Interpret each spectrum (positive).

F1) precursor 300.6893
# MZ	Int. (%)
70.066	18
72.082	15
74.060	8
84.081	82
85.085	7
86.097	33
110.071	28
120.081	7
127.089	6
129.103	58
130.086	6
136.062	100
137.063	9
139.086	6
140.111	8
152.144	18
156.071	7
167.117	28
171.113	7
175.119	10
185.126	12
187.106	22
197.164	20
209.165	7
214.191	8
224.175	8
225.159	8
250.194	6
By mass alone: 86.097 C5H12N+, 84.081 C5H10N+, 74.060 C3H8NO+. Possible markers: 86.097 (leucine or isoleucine immonium), 84.081 (lysine or pipecolate immonium). RT = 3.1 min

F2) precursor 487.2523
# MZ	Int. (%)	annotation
70.066	29	C4H8N+
86.096	10	C5H12N+
110.069	6
116.073	7
127.085	8
133.059	5
136.076	7	C8H10NO+
145.060	6
147.114	7
155.083	11	C7H11N2O2+
157.097	8	C7H13N2O2+
158.092	6	C6H12N3O2+
171.114	5	C8H15N2O2+
183.149	100	C10H19N2O+
184.152	20
211.144	37	C11H19N2O2+
213.122	6
214.117	5
217.116	12
240.173	12
242.113	40	C10H16N3O4+
243.114	8
246.150	6	C15H20NO2+
314.175	28
327.203	29	C15H27N4O4+
328.201	12
343.199	13
355.195	8	C11H27N6O7+
Tentative composition C20H35N6O8+. This spectrum alone may not be enough to confirm it. Estimated probability 0.58. RT = 3.0 min.
Candidates for C20H34N6O8 [M+H]+, with the chance of each: 12% CC(NC(=O)C(N)CC(=O)O)C(=O)NCC(=O)N1CCCC1C(=O)NC(CCCCN)C(=O)O (in silico); 88% none of these

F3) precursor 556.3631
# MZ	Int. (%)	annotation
120.082	7
121.102	7
133.101	10	C10H13+
135.117	10	C10H15+
136.076	34	C8H10NO+
147.116	9	C11H15+
161.133	12	C12H17+
165.056	44	C9H9O3+
182.081	100	C9H12NO3+
183.085	7
187.146	9
215.178	12
217.159	7	C15H21O+
225.165	7
231.174	6	C16H23O+
243.209	6
264.125	12
321.257	25	C24H33+
322.263	8
337.238	6	C20H33O4+
339.269	61	C24H35O+
340.273	10
411.250	7
412.250	6	C25H34NO4+
413.263	43
518.311	6
520.343	43	C33H46NO4+
521.343	15
Likely Phe-CA, CC(CCC(=O)NC(Cc1ccccc1)C(=O)O)C1CCC2C3C(O)CC4CC(O)CCC4(C)C3CC(O)C12C (C33H49NO6, [M+H]+). Likely class: Steroids and steroid derivatives. This scan alone may not settle the call. Estimated probability 0.72. RT = 6.0 min.
Candidates for C33H49NO6 [M+H]+, with the chance of each: 72% Phe-CA, CC(CCC(=O)NC(Cc1ccccc1)C(=O)O)C1CCC2C3C(O)CC4CC(O)CCC4(C)C3CC(O)C12C; 28% none of these

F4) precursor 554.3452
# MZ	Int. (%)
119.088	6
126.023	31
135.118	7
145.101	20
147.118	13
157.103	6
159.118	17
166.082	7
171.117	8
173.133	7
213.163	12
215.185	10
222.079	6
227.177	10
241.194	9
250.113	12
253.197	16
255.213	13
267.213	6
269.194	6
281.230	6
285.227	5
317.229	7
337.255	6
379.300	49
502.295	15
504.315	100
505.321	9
By mass alone: 173.133 C13H17+, 171.117 C13H15+, 159.118 C12H15+, 145.101 C11H13+. RT = 5.5 min

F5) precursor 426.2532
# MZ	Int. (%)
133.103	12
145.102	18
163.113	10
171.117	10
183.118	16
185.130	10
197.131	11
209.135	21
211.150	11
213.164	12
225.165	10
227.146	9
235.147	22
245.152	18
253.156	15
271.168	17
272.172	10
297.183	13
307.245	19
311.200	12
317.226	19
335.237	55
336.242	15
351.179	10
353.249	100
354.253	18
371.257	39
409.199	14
By mass alone: 171.117 C13H15+, 145.102 C11H13+. RT = 5.3 min

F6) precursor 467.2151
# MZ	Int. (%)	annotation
120.080	3	C8H10N+
130.065	5	C9H8N+
140.069	3	C5H11NNaO2+
145.100	3
150.056	12
152.070	4	C8H10NO2+
159.092	3	C10H11N2+
211.034	3	C6H8N2NaO5+
244.095	4	C12H15NNaO3+
281.132	9	C22H17+
290.139	3	C16H20NO4+
301.101	3
301.159	5	C22H21O+
427.234	3
452.198	3
467.216	100	precursor
Ion formula C24H32N2NaO6+; adduct and structure open. Likely class: Phenols. This ion alone may not settle the call. Estimated probability 0.96. RT = 4.2 min

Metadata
Sample origin: Acinonyx jubatus
Instrument: maXis
Study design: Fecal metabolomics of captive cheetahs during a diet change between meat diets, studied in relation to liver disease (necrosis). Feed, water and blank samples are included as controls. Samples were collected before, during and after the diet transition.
Health: healthy
Material: feces
Treatment: diet change to new meat diet
Method: C18 positive ESI maXis
Time: Pre-transition
Project: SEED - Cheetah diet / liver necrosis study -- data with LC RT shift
